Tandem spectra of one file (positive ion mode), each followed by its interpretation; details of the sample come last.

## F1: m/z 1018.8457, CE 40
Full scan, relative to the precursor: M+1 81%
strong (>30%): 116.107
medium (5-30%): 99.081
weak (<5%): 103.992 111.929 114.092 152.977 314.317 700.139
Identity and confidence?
Fragments with one fitting formula: 116.107 C6H14NO+, 99.081 C6H11O+. Formula: undetermined. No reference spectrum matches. RT = 15.5 min

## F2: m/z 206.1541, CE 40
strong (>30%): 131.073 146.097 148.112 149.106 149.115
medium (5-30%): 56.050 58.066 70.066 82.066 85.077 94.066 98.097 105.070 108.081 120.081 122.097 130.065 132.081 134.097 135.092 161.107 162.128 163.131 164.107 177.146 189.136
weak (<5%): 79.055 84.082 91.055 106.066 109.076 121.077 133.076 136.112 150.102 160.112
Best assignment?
Ion C13H20NO+, likely [M+H]+ of C13H19NO; structure open. Confidence 0.76. The spectrum may be mixed. RT = 15.5 min.
Possible structures for C13H19NO [M+H]+ (probability): 0.41 CC(=O)CC(C)NCCc1ccccc1 | 0.59 not listed
Peak formulas, by exact mass: 56.050 C3H6N+ | 58.066 C3H8N+ | 70.066 C4H8N+ | 79.055 C6H7+ | 82.066 C5H8N+ | 84.082 C5H10N+ | 91.055 C7H7+ | 94.066 C6H8N+ | 98.097 C6H12N+ | 105.070 C8H9+ | 106.066 C7H8N+ | 108.081 C7H10N+ (C6H10O lost) | 131.073 C9H9N+• | 132.081 C9H10N+ (C4H10O lost) | 136.112 C9H14N+ (C4H6O lost) | 146.097 C10H12N+ (C3H8O lost) | 148.112 C10H14N+ (C3H6O lost) | 162.128 C11H16N+ (C2H4O lost)

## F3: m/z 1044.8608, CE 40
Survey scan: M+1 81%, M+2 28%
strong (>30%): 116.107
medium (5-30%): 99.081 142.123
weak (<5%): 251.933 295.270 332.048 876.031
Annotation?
Fragments with one fitting formula: 142.123 C8H16NO+, 116.107 C6H14NO+, 99.081 C6H11O+. Formula: undetermined. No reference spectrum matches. RT = 15.5 min

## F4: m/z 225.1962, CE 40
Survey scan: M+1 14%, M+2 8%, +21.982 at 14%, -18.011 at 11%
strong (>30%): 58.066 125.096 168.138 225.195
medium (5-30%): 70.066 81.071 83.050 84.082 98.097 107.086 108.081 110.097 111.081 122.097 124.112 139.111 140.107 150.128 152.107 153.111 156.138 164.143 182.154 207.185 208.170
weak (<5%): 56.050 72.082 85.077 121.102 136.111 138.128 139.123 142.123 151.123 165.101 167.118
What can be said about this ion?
Neutral losses: NH3 to 208.170, H2O to 207.185. Fragments with one fitting formula: 150.128 C10H16N+, 125.096 C8H13O+, 124.112 C8H14N+, 111.081 C7H11O+, 110.097 C7H12N+, 108.081 C7H10N+, 107.086 C8H11+, 98.097 C6H12N+, 85.077 C4H9N2+, 84.082 C5H10N+, 83.050 C5H7O+, 81.071 C6H9+, 72.082 C4H10N+, 70.066 C4H8N+. Commonly read as 84.082 (lysine or pipecolate immonium), 70.066 (proline immonium), though other structures fit. Formula: undetermined. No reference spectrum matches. RT = 15.5 min

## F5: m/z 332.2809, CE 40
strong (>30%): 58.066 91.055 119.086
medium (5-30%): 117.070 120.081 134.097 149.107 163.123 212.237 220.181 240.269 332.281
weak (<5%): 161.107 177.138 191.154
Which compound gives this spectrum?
Fragments with one fitting formula: 119.086 C9H11+, 117.070 C9H9+, 91.055 C7H7+. Commonly read as 91.055 (benzyl or tropylium), though other structures fit. Formula: undetermined. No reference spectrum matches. The spectrum may be mixed. RT = 15.5 min

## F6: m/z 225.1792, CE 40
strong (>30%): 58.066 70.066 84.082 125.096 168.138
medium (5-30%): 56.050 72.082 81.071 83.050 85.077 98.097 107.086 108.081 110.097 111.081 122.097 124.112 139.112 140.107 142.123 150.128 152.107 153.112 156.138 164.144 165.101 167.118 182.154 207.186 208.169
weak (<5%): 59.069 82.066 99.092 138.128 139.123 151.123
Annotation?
Formula: undetermined. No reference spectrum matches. The spectrum may be mixed. RT = 15.5 min

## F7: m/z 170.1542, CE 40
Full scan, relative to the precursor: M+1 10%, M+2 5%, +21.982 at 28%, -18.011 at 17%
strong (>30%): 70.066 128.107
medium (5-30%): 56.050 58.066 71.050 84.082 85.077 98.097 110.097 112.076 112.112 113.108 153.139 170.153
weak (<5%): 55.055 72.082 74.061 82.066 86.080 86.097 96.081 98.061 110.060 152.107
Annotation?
Ion C10H20NO+, likely [M+H]+ of C10H19NO; structure open. Confidence 0.73. RT = 15.5 min.
Peak formulas, by exact mass: 56.050 C3H6N+ | 58.066 C3H8N+ | 70.066 C4H8N+ | 71.050 C4H7O+ (C6H13N lost) | 74.061 C3H8NO+ (C7H12 lost) | 84.082 C5H10N+ (C5H10O lost) | 98.097 C6H12N+ (C4H8O lost) | 110.097 C7H12N+ (C3H8O lost) | 112.076 C6H10NO+ (C4H10 lost) | 112.112 C7H14N+ (C3H6O lost) | 128.107 C7H14NO+ (C3H6 lost) | 170.153 C10H20NO+ (precursor)

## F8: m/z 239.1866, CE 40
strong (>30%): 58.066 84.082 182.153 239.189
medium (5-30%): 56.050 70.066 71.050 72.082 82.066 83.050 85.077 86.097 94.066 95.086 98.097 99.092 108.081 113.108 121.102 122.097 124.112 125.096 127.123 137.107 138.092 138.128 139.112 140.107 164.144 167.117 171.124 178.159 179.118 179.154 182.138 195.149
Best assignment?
Fragments with one fitting formula: 127.123 C7H15N2+, 124.112 C8H14N+, 113.108 C6H13N2+, 108.081 C7H10N+, 99.092 C5H11N2+, 98.097 C6H12N+, 94.066 C6H8N+, 86.097 C5H12N+, 85.077 C4H9N2+, 84.082 C5H10N+, 82.066 C5H8N+, 72.082 C4H10N+, 70.066 C4H8N+. Commonly read as 84.082 (lysine or pipecolate immonium), 70.066 (proline immonium), though other structures fit. Formula: undetermined. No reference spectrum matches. The spectrum may be mixed. RT = 15.5 min

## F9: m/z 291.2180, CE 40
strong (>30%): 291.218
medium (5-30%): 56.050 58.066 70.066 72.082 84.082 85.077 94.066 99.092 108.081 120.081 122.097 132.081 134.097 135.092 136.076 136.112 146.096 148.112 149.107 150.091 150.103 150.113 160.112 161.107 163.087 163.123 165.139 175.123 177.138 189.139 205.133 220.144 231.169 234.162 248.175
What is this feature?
Fragments with one fitting formula: 136.076 C8H10NO+, 132.081 C9H10N+, 108.081 C7H10N+, 99.092 C5H11N2+, 94.066 C6H8N+, 85.077 C4H9N2+, 84.082 C5H10N+, 72.082 C4H10N+, 70.066 C4H8N+. Commonly read as 136.076 (tyrosine immonium), 84.082 (lysine or pipecolate immonium), 70.066 (proline immonium), though other structures fit. Formula: undetermined. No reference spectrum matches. The spectrum may be mixed. RT = 15.5 min

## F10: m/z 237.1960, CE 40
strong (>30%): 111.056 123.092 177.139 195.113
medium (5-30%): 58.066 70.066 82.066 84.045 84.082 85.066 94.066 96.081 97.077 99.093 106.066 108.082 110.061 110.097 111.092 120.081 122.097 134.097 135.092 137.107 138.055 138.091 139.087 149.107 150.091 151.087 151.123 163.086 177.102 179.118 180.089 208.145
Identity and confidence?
Tentative composition C14H25N2O+. Another ion of the same compound would help confirm this. Confidence 0.75. The spectrum may be mixed. RT = 15.6 min.
Peak formulas, by exact mass: 58.066 C3H8N+ | 70.066 C4H8N+ | 82.066 C5H8N+ | 84.045 C4H6NO+ | 84.082 C5H10N+ | 85.066 C5H9O+ | 94.066 C6H8N+ | 96.081 C6H10N+ | 97.077 C5H9N2+ | 99.093 C5H11N2+ | 106.066 C7H8N+ | 108.082 C7H10N+ | 110.061 C6H8NO+ | 110.097 C7H12N+ | 111.056 C5H7N2O+ | 111.092 C6H11N2+ | 123.092 C7H11N2+ | 137.107 C8H13N2+ | 138.091 C8H12NO+ (C6H13N lost) | 139.087 C7H11N2O+ (C7H14 lost) | 150.091 C9H12NO+ (C5H13N lost) | 151.087 C8H11N2O+ (C6H14 lost) | 151.123 C9H15N2+ (C5H10O lost) | 177.139 C11H17N2+ (C3H8O lost)

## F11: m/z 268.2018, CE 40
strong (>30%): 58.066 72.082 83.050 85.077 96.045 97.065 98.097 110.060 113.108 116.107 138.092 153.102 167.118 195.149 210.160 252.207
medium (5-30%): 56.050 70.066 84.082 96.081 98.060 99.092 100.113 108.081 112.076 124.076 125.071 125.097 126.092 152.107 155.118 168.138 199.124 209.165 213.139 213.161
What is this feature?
Fragments with one fitting formula: 126.092 C7H12NO+, 125.097 C8H13O+, 125.071 C6H9N2O+, 124.076 C7H10NO+, 116.107 C6H14NO+, 113.108 C6H13N2+, 112.076 C6H10NO+, 110.060 C6H8NO+, 108.081 C7H10N+, 100.113 C6H14N+, 99.092 C5H11N2+, 98.097 C6H12N+, 98.060 C5H8NO+, 97.065 C6H9O+, 96.081 C6H10N+, 96.045 C5H6NO+, 85.077 C4H9N2+, 84.082 C5H10N+, 83.050 C5H7O+, 72.082 C4H10N+, 70.066 C4H8N+. Formula: undetermined. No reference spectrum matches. The spectrum may be mixed. RT = 15.6 min

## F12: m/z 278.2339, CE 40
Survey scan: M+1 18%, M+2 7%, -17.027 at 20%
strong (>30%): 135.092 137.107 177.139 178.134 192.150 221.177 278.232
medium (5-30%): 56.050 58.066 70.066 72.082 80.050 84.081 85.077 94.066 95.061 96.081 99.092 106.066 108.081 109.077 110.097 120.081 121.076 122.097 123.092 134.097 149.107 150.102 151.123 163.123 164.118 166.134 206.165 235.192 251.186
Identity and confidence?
Fragments with one fitting formula: 123.092 C7H11N2+, 109.077 C6H9N2+, 99.092 C5H11N2+, 95.061 C5H7N2+, 85.077 C4H9N2+, 72.082 C4H10N+, 70.066 C4H8N+. Commonly read as 70.066 (proline immonium), though other structures fit. Formula: undetermined. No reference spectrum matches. RT = 15.6 min

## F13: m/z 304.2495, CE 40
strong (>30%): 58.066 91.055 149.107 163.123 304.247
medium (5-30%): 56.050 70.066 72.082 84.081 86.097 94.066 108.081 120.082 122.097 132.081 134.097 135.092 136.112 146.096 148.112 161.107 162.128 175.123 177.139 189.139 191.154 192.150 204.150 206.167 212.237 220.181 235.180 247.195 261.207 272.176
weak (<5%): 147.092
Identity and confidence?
Fragments with one fitting formula: 94.066 C6H8N+, 91.055 C7H7+, 86.097 C5H12N+, 84.081 C5H10N+, 72.082 C4H10N+, 70.066 C4H8N+. Commonly read as 91.055 (benzyl or tropylium), 84.081 (lysine or pipecolate immonium), 70.066 (proline immonium), though other structures fit. Formula: undetermined. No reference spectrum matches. The spectrum may be mixed. RT = 15.6 min

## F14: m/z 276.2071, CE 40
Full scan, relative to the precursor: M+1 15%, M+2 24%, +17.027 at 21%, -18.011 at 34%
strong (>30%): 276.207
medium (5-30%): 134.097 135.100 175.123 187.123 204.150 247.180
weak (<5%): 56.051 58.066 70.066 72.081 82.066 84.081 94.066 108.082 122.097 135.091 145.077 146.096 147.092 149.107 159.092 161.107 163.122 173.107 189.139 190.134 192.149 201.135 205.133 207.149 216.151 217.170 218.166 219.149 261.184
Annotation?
Fragments with one fitting formula: 145.077 C9H9N2+, 108.082 C7H10N+, 94.066 C6H8N+, 84.081 C5H10N+, 82.066 C5H8N+, 72.081 C4H10N+, 70.066 C4H8N+. Commonly read as 84.081 (lysine or pipecolate immonium), 70.066 (proline immonium), though other structures fit. Formula: undetermined. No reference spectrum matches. RT = 15.6 min

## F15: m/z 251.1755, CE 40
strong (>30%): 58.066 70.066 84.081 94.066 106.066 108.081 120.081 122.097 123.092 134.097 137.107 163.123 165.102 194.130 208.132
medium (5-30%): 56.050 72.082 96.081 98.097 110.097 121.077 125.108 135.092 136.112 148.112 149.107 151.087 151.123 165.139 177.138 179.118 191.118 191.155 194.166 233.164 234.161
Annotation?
Tentative composition C14H23N2O2+. This spectrum alone may not be enough to confirm it. Confidence 0.63. The spectrum may be mixed. RT = 15.6 min.
Peak formulas, by exact mass: 56.050 C3H6N+ | 58.066 C3H8N+ | 70.066 C4H8N+ | 72.082 C4H10N+ | 84.081 C5H10N+ | 94.066 C6H8N+ | 96.081 C6H10N+ | 98.097 C6H12N+ | 106.066 C7H8N+ | 108.081 C7H10N+ | 110.097 C7H12N+ | 121.077 C7H9N2+ | 123.092 C7H11N2+ | 125.108 C7H13N2+ | 136.112 C9H14N+ | 137.107 C8H13N2+ | 148.112 C10H14N+ | 149.107 C9H13N2+ | 151.087 C8H11N2O+ | 151.123 C9H15N2+ | 163.123 C10H15N2+ (C4H8O2 lost) | 165.102 C9H13N2O+ (C5H10O lost) | 165.139 C10H17N2+ (C4H6O2 lost) | 191.155 C12H19N2+ (C2H4O2 lost)

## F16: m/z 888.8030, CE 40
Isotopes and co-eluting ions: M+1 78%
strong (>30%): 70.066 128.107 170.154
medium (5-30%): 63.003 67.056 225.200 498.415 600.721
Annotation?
Tentative composition C56H106NO6+. Likely class: Glycerolipids. Confidence 0.83. RT = 15.6 min.
Peak formulas, by exact mass: 170.154 C10H20NO+

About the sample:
Organism: Mus musculus
Mass spectrometer: Thermo Q Exactive Plus Orbitrap
Method: positive ion mode, reversed phase C18
Material: heart
Genotype: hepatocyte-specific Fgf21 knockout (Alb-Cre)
Treatment: transverse aortic constriction
Time: 8 weeks post-surgery
Sample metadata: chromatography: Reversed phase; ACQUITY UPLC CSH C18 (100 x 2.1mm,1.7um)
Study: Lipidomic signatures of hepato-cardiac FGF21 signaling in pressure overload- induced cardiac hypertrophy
